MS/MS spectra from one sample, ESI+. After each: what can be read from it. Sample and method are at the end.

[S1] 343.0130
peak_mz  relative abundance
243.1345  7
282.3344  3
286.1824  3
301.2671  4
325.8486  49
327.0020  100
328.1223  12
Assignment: Reads as inorganic or metal-containing ion. A better scan would help confirm this. Confidence 0.77. Elutes at 49.7 min.

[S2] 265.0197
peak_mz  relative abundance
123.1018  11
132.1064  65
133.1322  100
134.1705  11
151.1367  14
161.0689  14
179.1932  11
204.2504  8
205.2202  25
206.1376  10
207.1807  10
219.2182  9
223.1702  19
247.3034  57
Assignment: Not annotated. Elutes at 54.9 min.

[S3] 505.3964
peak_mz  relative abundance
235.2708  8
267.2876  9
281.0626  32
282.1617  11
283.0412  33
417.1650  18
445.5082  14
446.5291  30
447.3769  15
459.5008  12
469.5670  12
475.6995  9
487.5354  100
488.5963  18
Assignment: Reads as siloxane background ion. A better scan would help confirm this. Confidence 0.90. Elutes at 56.2 min.

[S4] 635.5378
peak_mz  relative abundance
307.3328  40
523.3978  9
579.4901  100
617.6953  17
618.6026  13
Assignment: Formula candidates: C36H76O6P+, score 0.21; C43H71O3+, score 0.16. Elutes at 57.8 min.

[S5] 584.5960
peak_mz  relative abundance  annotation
296.3304  79  C20H42N+
299.3176  19
408.4552  18  C28H58N+
426.4295  32  C27H56NO2+
440.4451  47  C28H58NO2+
454.4607  43  C29H60NO2+
468.4761  32  C30H62NO2+
482.4914  31  C31H64NO2+
496.5076  28  C32H66NO2+ (C5H12O lost)
510.5229  32  C33H68NO2+ (C4H10O lost)
524.5383  30  C34H70NO2+ (C3H8O lost)
538.5538  26  C35H72NO2+ (C2H6O lost)
566.5855  35  C37H76NO2+ (H2O lost)
584.5959  100  C37H78NO3+ precursor
Assignment: Ion formula probably C37H78NO3+. Confidence 0.64. Elutes at 57.8 min.

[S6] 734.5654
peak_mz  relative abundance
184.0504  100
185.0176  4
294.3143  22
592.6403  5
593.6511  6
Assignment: Formula candidates: C40H81NO8P+, score 0.37. Elutes at 58.6 min.

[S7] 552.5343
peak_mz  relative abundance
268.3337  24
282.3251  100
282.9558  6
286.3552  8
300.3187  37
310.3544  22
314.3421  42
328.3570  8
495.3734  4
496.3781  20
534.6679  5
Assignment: Ion formula probably C35H70NO3+. Some main peaks are unassigned, so the spectrum may be mixed. Elutes at 60.2 min.

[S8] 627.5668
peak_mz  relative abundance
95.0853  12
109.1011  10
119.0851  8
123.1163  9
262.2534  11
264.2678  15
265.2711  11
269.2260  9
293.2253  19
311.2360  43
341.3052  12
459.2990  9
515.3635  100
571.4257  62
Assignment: Fragments with one fitting formula: 123.1163 C9H15+, 119.0851 C9H11+, 109.1011 C8H13+, 95.0853 C7H11+. Elutes at 60.9 min.

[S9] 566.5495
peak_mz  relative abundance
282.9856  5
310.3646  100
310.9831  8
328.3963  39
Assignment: Ion formula probably C36H72NO3+. Some main peaks are unassigned, so the spectrum may be mixed. Elutes at 61.3 min.

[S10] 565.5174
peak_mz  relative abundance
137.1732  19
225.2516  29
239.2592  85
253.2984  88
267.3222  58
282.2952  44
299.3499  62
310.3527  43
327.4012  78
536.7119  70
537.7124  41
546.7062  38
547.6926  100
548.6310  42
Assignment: Ion formula probably C36H69O4+. A better scan would help confirm this. Elutes at 62.2 min.

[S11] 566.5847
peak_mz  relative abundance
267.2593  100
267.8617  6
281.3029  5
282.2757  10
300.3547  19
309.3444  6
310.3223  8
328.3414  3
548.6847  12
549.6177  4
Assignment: Ion formula probably C37H76NO2+. A better scan would help confirm this. Some main peaks are unassigned, so the spectrum may be mixed. Elutes at 63.2 min.

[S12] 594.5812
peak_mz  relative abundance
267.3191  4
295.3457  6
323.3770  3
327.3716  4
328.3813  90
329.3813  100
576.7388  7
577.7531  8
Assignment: The ion is C38H76NO3+. A better scan would help confirm this. Elutes at 63.5 min.

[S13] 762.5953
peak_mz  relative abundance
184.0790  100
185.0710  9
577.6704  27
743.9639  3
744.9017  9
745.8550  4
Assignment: Ion formula probably C42H85NO8P+. A better scan would help confirm this. Some main peaks are unassigned, so the spectrum may be mixed. Elutes at 64.4 min.

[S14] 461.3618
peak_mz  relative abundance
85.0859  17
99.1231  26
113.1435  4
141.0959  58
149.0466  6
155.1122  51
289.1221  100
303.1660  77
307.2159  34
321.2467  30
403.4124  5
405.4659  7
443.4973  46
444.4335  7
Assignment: The ion is C29H49O4+. A better scan would help confirm this. Some main peaks are unassigned, so the spectrum may be mixed. Elutes at 64.4 min.

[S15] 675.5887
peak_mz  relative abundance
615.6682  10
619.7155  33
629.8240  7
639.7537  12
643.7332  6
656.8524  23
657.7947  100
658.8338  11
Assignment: Ion formula probably C43H79O5+. A better scan would help confirm this. Elutes at 66.6 min.

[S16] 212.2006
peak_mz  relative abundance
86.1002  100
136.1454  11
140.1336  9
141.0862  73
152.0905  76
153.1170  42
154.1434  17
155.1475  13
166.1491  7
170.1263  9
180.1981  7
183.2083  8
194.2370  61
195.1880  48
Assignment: Ion formula probably C13H26NO+. Some main peaks are unassigned, so the spectrum may be mixed. Elutes at 67.4 min.

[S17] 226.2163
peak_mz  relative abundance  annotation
98.0963  1
100.1120  20  C6H14N+
111.0915  1
123.1166  4  C9H15+
141.1270  6  C9H17O+ (C5H11N lost)
142.1223  1
143.1176  1
150.1273  2
155.1175  1
166.1586  2  C11H20N+ (C3H8O lost)
167.1538  11
226.2160  100  C14H28NO+ precursor
Assignment: Ion formula probably C14H28NO+. The call may need more than this one scan. Confidence 0.82. Elutes at 67.6 min.

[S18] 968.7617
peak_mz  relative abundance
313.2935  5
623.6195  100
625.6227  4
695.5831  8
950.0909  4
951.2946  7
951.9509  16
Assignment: Ion formula probably C63H102NO6+. Confidence 0.77. Elutes at 68.7 min.

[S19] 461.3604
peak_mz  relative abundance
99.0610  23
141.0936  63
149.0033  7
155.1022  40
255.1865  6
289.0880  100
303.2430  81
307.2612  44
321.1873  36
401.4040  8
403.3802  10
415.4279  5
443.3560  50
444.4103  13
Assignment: The ion is C29H49O4+. A better scan would help confirm this. Some main peaks are unassigned, so the spectrum may be mixed. Elutes at 68.8 min.

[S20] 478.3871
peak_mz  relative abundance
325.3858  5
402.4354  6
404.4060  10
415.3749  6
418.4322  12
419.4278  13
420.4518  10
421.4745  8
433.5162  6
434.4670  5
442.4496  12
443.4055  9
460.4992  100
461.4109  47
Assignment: The ion is C29H52NO4+. A better scan would help confirm this. Elutes at 69.5 min.

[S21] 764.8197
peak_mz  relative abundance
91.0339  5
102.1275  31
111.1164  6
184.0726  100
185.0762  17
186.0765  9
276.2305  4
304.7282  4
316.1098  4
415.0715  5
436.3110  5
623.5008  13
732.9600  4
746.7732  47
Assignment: Fragments with one fitting formula: 111.1164 C8H15+, 102.1275 C6H16N+. Elutes at 70.5 min.

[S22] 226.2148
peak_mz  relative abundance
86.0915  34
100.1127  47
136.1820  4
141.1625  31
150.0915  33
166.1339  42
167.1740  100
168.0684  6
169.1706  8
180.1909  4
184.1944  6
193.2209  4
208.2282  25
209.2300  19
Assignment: Ion formula probably C14H28NO+. A better scan would help confirm this. Some main peaks are unassigned, so the spectrum may be mixed. Elutes at 70.5 min.

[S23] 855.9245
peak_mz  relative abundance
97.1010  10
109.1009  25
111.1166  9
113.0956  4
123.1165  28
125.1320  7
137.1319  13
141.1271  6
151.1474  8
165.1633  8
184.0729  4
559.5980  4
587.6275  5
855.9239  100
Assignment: Fragments with one fitting formula: 165.1633 C12H21+, 151.1474 C11H19+, 137.1319 C10H17+, 125.1320 C9H17+, 123.1165 C9H15+, 111.1166 C8H15+, 109.1009 C8H13+, 97.1010 C7H13+. Elutes at 74.3 min.

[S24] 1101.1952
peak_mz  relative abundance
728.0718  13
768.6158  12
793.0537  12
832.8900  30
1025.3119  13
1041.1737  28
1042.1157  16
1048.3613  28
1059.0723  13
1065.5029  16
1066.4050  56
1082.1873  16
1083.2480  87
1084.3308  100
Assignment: Neutral losses: C3H9N to 1042.1157, C2H4O2 to 1041.1737. Elutes at 75.6 min.

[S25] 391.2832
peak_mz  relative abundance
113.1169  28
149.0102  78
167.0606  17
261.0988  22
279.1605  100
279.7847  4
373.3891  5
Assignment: Ion formula probably C24H39O4+. Some main peaks are unassigned, so the spectrum may be mixed. Elutes at 78.3 min.

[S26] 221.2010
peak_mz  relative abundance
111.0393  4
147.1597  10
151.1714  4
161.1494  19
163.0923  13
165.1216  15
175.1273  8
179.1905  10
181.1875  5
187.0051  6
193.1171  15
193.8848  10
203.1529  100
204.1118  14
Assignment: Neutral losses: C2H2O to 179.1905. Elutes at 79.2 min.

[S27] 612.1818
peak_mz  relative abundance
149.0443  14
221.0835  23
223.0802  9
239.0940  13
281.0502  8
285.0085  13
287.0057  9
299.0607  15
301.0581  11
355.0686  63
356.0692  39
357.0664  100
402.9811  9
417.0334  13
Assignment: Reads as siloxane background ion. A better scan would help confirm this. Confidence 0.93. Elutes at 79.4 min.

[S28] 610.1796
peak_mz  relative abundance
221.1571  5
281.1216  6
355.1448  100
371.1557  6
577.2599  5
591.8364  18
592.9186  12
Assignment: Reads as siloxane background ion. A better scan would help confirm this. Confidence 0.85. Elutes at 80.2 min.

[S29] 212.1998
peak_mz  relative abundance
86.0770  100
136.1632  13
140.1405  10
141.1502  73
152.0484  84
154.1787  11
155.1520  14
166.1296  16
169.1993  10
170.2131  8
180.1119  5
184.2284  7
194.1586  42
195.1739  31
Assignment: Ion formula probably C13H26NO+. Some main peaks are unassigned, so the spectrum may be mixed. Elutes at 80.5 min.

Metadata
Source: Homo sapiens
MS platform: LTQ Orbitrap Velos
Preparation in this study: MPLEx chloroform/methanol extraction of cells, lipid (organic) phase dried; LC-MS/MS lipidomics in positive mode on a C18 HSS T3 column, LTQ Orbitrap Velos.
Sample: material: primary lung fibroblasts; method: lipidomics LC-MS/MS, HSST3 column, positive mode; time: 48 h; treatment: icMERS-CoV infection
Study: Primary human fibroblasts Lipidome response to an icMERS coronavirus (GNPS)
